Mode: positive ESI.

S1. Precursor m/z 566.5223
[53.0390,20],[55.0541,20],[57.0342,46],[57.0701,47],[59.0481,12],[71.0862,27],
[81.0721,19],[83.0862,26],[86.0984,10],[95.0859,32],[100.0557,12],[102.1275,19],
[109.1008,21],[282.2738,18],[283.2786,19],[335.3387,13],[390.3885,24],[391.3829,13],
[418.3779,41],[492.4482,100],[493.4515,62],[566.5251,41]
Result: By mass alone: 102.1275 C6H16N+, 95.0859 C7H11+, 83.0862 C6H11+, 71.0862 C5H11+, 59.0481 C3H7O+, 57.0701 C4H9+, 57.0342 C3H5O+, 55.0541 C4H7+, 53.0390 C4H5+. It comes off at 6.0 min.

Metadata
Species named by the depositors: Marine sponges, algae and tunicates
Study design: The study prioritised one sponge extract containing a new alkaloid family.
This injection: method: UPLC-QTOF MS/MS, Agilent 6545; material: marine sponge n-BuOH extract; extract: n-BuOH partition of EtOH extract
Study: Marine Specimens Lab
Repository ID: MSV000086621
